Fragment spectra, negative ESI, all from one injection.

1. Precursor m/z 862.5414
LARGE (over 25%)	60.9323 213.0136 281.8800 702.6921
Composition C51H77NO8P-; not identified further. This ion alone may not settle the call. Much of the strong signal is not assigned to this ion. The spectrum may be mixed. Retention time: 8.3 min.

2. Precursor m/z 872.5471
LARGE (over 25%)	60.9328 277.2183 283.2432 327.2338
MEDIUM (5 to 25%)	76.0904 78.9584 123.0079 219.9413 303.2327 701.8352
Ion C49H79NO10P-, likely [M+HCOO]- of C48H78NO8P; structure open. Class: Glycerophospholipids. Estimated probability 0.87. Retention time: 8.3 min.
Fragment ions: 327.2338: C22H31O2- | 283.2432: C21H31- | 277.2183: C18H29O2- | 78.9584: O3P-

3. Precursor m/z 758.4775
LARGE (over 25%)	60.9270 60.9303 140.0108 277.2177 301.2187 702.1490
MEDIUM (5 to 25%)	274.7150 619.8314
Probably PE 38:8, C43H70NO8P, as [M-H]-. Retention time: 8.3 min.

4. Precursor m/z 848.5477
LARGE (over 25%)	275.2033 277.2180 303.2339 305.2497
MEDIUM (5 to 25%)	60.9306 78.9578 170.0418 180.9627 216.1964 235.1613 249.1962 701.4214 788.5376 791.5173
Probably PC 38:7, C46H78NO8P, as [M+HCOO]-. This scan alone may not settle the call. Estimated probability 0.75. Retention time: 8.3 min.
Fragment ions: 701.4214: C40H62O8P- (C7H17NO2 lost) | 305.2497: C20H33O2- | 303.2339: C20H31O2- | 277.2180: C18H29O2- | 275.2033: C18H27O2-

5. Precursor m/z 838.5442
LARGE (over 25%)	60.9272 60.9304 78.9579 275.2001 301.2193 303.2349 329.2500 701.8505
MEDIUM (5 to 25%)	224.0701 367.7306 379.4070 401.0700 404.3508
Ion C49H77NO8P-, likely [M-H]- of C49H78NO8P; structure open. Class: Glycerophospholipids. This scan alone may not settle the call. Estimated probability 0.88. Retention time: 8.3 min.
Fragment ions: 329.2500: C22H33O2- | 303.2349: C20H31O2- | 301.2193: C20H29O2- | 224.0701: C7H15NO5P-
Chance of each structure for C49H78NO8P [M-H]-: CCC=CCC=CCC=CCC=CCC=CCC=CCCC(=O)OC(COC(=O)CCCCCCC=CCC=CCC=CCC=CCC)COP(=O)(O)OCCN(C)C, p=0.18 | CCC=CCC=CCC=CCC=CCC=CCC=CCCC(=O)OCC(COP(=O)(O)OCCN(C)C)OC(=O)CCCCCCC=CCC=CCC=CCC=CCC, p=0.16 | something else, p=0.66

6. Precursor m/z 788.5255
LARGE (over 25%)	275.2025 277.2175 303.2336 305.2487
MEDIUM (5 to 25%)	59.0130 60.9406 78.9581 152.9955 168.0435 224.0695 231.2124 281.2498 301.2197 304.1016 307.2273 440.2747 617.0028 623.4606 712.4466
Ion formula probably C45H75NO8P-. This ion alone may not settle the call. Estimated probability 0.76. Retention time: 8.4 min.
Fragment ions: 623.4606: C40H64O3P- (C5H11NO5 lost) | 305.2487: C20H33O2- | 303.2336: C20H31O2- | 301.2197: C20H29O2- | 281.2498: C18H33O2- | 277.2175: C18H29O2- | 275.2025: C18H27O2- | 231.2124: C17H27- | 224.0695: C7H15NO5P- | 168.0435: C4H11NO4P- | 152.9955: C3H6O5P-

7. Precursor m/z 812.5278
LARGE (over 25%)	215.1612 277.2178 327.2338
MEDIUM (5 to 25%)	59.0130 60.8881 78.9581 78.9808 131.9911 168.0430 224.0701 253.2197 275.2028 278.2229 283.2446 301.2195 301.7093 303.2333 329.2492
Ion C47H75NO8P-, likely [M-H]- of C47H76NO8P; structure open. Estimated probability 0.92. Retention time: 8.4 min.
Fragment ions: 329.2492: C22H33O2- | 327.2338: C22H31O2- | 303.2333: C20H31O2- | 301.2195: C20H29O2- | 283.2446: C21H31- | 277.2178: C18H29O2- | 275.2028: C18H27O2- | 224.0701: C7H15NO5P- | 168.0430: C4H11NO4P-
Chance of each structure for C47H76NO8P [M-H]-: CCC=CCC=CCC=CCC=CCC=CCC=CCCC(=O)OC(COC(=O)CCCCCCCC=CCC=CCC=CCC)COP(=O)(O)OCCN(C)C, p=0.14 | CCC=CCC=CCC=CCC=CCC=CCC=CCCC(=O)OCC(COP(=O)(O)OCCN(C)C)OC(=O)CCCCCCCC=CCC=CCC=CCC, p=0.11 | something else, p=0.75

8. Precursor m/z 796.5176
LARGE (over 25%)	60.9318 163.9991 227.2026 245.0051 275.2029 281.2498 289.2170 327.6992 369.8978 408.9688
Ion formula probably C43H75NO10P-. This ion alone may not settle the call. Retention time: 8.4 min.

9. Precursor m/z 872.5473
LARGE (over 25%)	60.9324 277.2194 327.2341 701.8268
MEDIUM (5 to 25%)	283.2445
Ion C49H79NO10P-, likely [M+HCOO]- of C48H78NO8P; structure open. Class: Glycerophospholipids. Estimated probability 0.88. Retention time: 8.5 min.
Fragment ions: 327.2341: C22H31O2- | 283.2445: C21H31- | 277.2194: C18H29O2-

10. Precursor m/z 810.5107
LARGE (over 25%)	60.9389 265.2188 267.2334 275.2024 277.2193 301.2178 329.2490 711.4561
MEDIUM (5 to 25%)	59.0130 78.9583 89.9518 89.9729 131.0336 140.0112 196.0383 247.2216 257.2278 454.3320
Ion C47H73NO8P-, likely [M-H]- of C47H74NO8P; structure open. This scan alone may not settle the call. Estimated probability 0.92. The spectrum may be mixed. Retention time: 8.5 min.
Fragment ions: 711.4561: C46H64O4P- (CH9NO4 lost) | 454.3320: C22H49NO6P- | 329.2490: C22H33O2- | 301.2178: C20H29O2- | 277.2193: C18H29O2- | 275.2024: C18H27O2- | 267.2334: C17H31O2- | 265.2188: C17H29O2- | 257.2278: C19H29- | 196.0383: C5H11NO5P- | 140.0112: C6H4O4-•

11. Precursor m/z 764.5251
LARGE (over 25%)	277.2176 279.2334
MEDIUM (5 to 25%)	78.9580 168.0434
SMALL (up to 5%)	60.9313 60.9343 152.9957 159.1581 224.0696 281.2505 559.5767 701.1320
Ion C43H75NO8P-, likely [M-H]- of C43H76NO8P; structure open. Estimated probability 0.95. Retention time: 8.6 min.
Fragment ions: 281.2505: C18H33O2- | 279.2334: C18H31O2- | 277.2176: C18H29O2- | 168.0434: C4H11NO4P-
Chance of each structure for C43H76NO8P [M-H]-: CCC=CCC=CCC=CCCCCCCCC(=O)OCC(COP(=O)(O)OCCN(C)C)OC(=O)CCCCCCCC=CCC=CCCCCC, p=0.30 | something else, p=0.70

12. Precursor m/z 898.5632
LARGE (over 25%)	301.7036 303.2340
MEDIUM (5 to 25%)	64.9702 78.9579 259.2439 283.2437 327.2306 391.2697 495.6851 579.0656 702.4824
Probably PC 42:10, C50H80NO8P, as [M+HCOO]-. Estimated probability 0.71. Retention time: 8.6 min.
Fragment ions: 327.2306: C15H36O5P- | 303.2340: C20H31O2- | 283.2437: C21H31- | 259.2439: C19H31-

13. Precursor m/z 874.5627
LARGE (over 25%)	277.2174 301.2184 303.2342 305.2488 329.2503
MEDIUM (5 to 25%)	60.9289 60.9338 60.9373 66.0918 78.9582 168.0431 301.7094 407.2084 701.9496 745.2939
Ion formula probably C49H81NO10P-. Class: Glycerophospholipids. This scan alone may not settle the call. Estimated probability 0.84. Retention time: 8.7 min.
Fragment ions: 329.2503: C22H33O2- | 305.2488: C20H33O2- | 303.2342: C20H31O2- | 301.2184: C20H29O2- | 277.2174: C18H29O2- | 168.0431: C4H11NO4P-

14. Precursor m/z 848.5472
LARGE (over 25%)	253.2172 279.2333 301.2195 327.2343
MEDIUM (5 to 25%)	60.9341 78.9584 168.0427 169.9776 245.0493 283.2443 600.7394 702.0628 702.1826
Composition C47H79NO10P-; not identified further. Retention time: 8.7 min.

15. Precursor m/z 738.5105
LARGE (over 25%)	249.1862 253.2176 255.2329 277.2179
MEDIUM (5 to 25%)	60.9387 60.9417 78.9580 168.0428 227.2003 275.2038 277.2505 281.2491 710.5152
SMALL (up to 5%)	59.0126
Ion formula probably C41H73NO8P-. Retention time: 8.8 min.
Fragment ions: 710.5152: C40H73NO7P- (CO lost) | 281.2491: C18H33O2- | 277.2179: C18H29O2- | 275.2038: C18H27O2- | 255.2329: C16H31O2- | 253.2176: C16H29O2- | 249.1862: C16H25O2-

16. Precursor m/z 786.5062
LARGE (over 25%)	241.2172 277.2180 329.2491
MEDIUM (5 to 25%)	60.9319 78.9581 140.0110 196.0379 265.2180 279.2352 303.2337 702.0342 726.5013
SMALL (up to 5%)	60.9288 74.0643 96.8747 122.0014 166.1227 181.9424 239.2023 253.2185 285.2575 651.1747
Tentatively CCC=CCC=CCC=CCC=CCCCCCCC(=O)OC(COC(=O)CCCCCCCC=CCCCCCC)COP(=O)(O)OCCN(C)C or a related isomer (C43H76NO8P, [M+Na-2H]-). This ion alone may not settle the call. Estimated probability 0.52. The spectrum may be mixed. Retention time: 8.8 min.
Fragment ions: 329.2491: C22H33O2- | 303.2337: C20H31O2- | 279.2352: C18H31O2- | 277.2180: C18H29O2- | 265.2180: C17H29O2- | 253.2185: C16H29O2- | 239.2023: C15H27O2- | 122.0014: C2H5NO3P-

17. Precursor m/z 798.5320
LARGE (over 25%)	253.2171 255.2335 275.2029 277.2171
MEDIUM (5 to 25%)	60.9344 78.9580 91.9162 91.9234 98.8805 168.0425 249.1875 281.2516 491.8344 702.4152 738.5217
Ion C43H77NO10P-, likely [M+HCOO]- of C42H76NO8P; structure open. Retention time: 8.8 min.

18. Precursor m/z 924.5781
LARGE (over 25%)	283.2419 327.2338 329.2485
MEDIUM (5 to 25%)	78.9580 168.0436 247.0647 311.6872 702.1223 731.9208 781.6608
Ion formula probably C53H83NO10P-. This scan alone may not settle the call. Retention time: 8.8 min.

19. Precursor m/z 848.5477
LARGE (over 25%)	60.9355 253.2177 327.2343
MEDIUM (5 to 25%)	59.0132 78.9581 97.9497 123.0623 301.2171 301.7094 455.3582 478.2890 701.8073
A weak lead: PC 38:7, C46H78NO8P, [M+HCOO]-. Estimated probability 0.51. Retention time: 8.9 min.
Fragment ions: 478.2890: C27H43O5P-• | 455.3582: C33H45N-• | 327.2343: C22H31O2- | 253.2177: C16H29O2- | 59.0132: C2H3O2-

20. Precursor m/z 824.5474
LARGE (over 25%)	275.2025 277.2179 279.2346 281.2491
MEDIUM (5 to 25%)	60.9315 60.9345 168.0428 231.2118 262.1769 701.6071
Ion C45H79NO10P-, likely [M+HCOO]- of C44H78NO8P; structure open. Estimated probability 0.74. Retention time: 8.9 min.
Fragment ions: 281.2491: C18H33O2- | 279.2346: C18H31O2- | 277.2179: C18H29O2- | 275.2025: C18H27O2- | 168.0428: C8H8O4-•

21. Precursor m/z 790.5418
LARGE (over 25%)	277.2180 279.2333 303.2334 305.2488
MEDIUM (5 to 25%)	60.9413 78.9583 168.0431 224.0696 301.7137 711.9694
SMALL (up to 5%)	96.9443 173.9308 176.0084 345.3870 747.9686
Ion C45H77NO8P-, likely [M-H]- of C45H78NO8P; structure open. Estimated probability 0.77. Retention time: 8.9 min.
Fragment ions: 305.2488: C20H33O2- | 303.2334: C20H31O2- | 279.2333: C18H31O2- | 277.2180: C18H29O2- | 224.0696: C7H15NO5P- | 168.0431: C4H11NO4P-
Chance of each structure for C45H78NO8P [M-H]-: PE-NMe2(18:3(9Z,12Z,15Z)/20:3(8Z,11Z,14Z)), CCC=CCC=CCC=CCCCCCCCC(=O)OCC(COP(=O)(O)OCCN(C)C)OC(=O)CCCCCCC=CCC=CCC=CCCCCC, p=0.29 | PE-NMe2(20:4(8Z,11Z,14Z,17Z)/18:2(9Z,12Z)), CCC=CCC=CCC=CCC=CCCCCCCC(=O)OCC(COP(=O)(O)OCCN(C)C)OC(=O)CCCCCCCC=CCC=CCCCCC, p=0.23 | something else, p=0.48

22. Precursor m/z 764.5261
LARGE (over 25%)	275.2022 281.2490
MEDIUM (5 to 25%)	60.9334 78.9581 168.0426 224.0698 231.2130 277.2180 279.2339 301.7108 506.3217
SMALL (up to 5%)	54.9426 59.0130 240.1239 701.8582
Ion C43H75NO8P-, likely [M-H]- of C43H76NO8P; structure open. Estimated probability 0.95. Retention time: 8.9 min.
Fragment ions: 281.2490: C18H33O2- | 279.2339: C18H31O2- | 277.2180: C18H29O2- | 275.2022: C18H27O2- | 231.2130: C17H27- | 224.0698: C7H15NO5P-
Chance of each structure for C43H76NO8P [M-H]-: CCC=CCC=CCC=CCC=CCCCCC(=O)OC(COC(=O)CCCCCCCCCC=CCCCCCC)COP(=O)(O)OCCN(C)C, p=0.23 | something else, p=0.77

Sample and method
Organism or sample type: Danio rerio
Mass spectrometer: Thermo Q Exactive HF-X Orbitrap
Time: 4 weeks
Genotype: wild type
Method: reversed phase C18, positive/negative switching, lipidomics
Material: muscle
Run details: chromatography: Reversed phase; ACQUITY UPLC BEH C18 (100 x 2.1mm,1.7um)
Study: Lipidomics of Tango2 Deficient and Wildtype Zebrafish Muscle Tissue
